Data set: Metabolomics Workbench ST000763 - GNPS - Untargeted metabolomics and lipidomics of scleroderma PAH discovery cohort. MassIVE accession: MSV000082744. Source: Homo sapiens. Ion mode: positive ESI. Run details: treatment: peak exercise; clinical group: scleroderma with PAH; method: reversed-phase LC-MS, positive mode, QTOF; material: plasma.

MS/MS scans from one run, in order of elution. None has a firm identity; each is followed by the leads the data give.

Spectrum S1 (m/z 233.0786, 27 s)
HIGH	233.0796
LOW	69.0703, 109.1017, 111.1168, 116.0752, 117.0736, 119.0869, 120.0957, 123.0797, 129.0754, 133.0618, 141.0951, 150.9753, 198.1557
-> Small ions: 109.1017 C8H13+, 69.0703 C5H9+. No formula scored well. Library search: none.

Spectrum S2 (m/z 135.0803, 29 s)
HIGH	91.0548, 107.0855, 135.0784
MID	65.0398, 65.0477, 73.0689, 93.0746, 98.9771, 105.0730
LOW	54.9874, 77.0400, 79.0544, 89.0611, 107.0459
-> Losses from the precursor: CO to 107.0855. Tentative formulas, best first: C9H11O+, score 0.52. Assuming C9H11O+: fragments: 107.0855 C8H11+, 91.0548 C7H7+, 79.0544 C6H7+. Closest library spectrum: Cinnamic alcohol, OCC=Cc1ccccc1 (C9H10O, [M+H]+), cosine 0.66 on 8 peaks; too weak to name it.

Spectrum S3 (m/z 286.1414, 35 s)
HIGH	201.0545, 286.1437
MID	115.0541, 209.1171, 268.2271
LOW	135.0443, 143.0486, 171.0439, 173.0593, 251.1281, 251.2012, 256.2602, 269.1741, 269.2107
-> Tentative composition C17H20NO3+. Class: Benzodioxoles. This scan alone may not settle the call.
Peaks: m/z 286.1437 C17H20NO3+ precursor | m/z 209.1171 C12H17O3+ loss of C5H3N | m/z 201.0545 C12H9O3+ loss of C5H11N | m/z 173.0593 C11H9O2+ loss of C6H11NO | m/z 171.0439 C11H7O2+ loss of C6H13NO | m/z 143.0486 C10H7O+ loss of C7H13NO2 | m/z 135.0443 C8H7O2+ loss of C9H13NO | m/z 115.0541 C9H7+ loss of C8H13NO3

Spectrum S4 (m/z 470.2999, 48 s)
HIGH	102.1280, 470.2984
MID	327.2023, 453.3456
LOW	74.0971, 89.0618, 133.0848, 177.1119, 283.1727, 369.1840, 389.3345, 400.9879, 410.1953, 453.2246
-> Small ions: 102.1280 C6H16N+, 74.0971 C4H12N+. No formula scored well. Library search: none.

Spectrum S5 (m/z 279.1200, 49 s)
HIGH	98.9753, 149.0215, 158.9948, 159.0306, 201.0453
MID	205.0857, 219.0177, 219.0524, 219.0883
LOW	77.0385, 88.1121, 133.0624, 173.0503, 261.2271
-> Small ions: 88.1121 C5H14N+, 77.0385 C6H5+. No formula scored well. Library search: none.

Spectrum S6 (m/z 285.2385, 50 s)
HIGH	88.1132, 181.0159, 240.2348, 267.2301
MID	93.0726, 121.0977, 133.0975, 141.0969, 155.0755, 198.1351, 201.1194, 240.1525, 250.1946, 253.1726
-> No formula scored well. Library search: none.

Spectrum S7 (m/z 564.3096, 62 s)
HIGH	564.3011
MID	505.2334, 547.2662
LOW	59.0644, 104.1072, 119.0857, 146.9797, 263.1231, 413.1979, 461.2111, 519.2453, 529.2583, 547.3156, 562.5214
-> Tentatively the lipid LPC 20:5 (C28H48NO7P, [M+Na]+).
Peaks: m/z 564.3011 C28H48NNaO7P+ precursor | m/z 519.2453 C26H41NaO7P+ loss of C2H7N | m/z 505.2334 C25H39NaO7P+ loss of C3H9N | m/z 119.0857 C9H11+ | m/z 104.1072 C5H14NO+

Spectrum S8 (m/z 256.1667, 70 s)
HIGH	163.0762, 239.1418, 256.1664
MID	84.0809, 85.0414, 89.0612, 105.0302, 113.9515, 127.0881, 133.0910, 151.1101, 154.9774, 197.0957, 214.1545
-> Tentative composition C12H22N3O3+. This scan alone may not settle the call.

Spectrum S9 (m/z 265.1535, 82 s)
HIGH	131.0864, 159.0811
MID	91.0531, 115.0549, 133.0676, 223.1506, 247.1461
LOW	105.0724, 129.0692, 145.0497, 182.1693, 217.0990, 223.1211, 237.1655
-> Tentative formulas, best first: C14H21N2O3+, score 0.86. Assuming C14H21N2O3+: fragment formulas: 159.0811 C11H11O+, 131.0864 C10H11+, 129.0692 C10H9+, 115.0549 C9H7+, 91.0531 C7H7+. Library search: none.

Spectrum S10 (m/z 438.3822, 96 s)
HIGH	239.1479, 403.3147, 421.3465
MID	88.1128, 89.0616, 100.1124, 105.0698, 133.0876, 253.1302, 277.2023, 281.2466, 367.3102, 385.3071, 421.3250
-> Small ions: 105.0698 C8H9+, 100.1124 C6H14N+, 88.1128 C5H14N+. No formula scored well. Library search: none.

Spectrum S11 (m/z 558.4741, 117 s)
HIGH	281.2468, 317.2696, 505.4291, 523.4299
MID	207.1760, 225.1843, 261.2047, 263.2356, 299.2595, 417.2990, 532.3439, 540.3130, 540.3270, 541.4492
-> Tentative composition C32H64NO6+.
Peaks: m/z 541.4492 C32H61O6+ loss of NH3 | m/z 317.2696 C18H37O4+ | m/z 299.2595 C18H35O3+ | m/z 281.2468 C18H33O2+ | m/z 263.2356 C18H31O+ | m/z 261.2047 C14H29O4+ | m/z 225.1843 C14H25O2+

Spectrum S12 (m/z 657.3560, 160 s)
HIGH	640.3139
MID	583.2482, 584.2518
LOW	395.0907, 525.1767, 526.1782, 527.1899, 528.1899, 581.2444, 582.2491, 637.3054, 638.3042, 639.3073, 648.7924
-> Tentative formulas, best first: C44H49O5+, score 0.10. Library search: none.

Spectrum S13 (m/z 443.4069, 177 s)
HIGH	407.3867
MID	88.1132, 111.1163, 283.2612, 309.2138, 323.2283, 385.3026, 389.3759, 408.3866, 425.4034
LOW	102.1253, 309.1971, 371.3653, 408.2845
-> Composition C27H55O4+; not identified further. This scan alone may not settle the call.
Peaks: m/z 407.3867 C27H51O2+ loss of 2 H2O | m/z 389.3759 C27H49O+ loss of 3 H2O | m/z 371.3653 C27H47+ loss of H8O4 | m/z 283.2612 C18H35O2+ loss of C9H20O2 | m/z 111.1163 C8H15+

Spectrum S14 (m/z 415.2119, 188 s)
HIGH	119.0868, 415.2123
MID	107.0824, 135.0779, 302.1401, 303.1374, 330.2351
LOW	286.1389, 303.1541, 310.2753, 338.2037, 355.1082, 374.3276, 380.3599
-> Tentative composition C24H31O6+. This scan alone may not settle the call.

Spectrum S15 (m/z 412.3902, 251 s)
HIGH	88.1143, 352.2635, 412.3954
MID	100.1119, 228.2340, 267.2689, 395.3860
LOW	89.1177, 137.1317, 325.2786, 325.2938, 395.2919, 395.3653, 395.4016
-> Losses from the precursor: NH3 to 395.3653. Small ions: 137.1317 C10H17+, 100.1119 C6H14N+. No formula scored well. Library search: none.
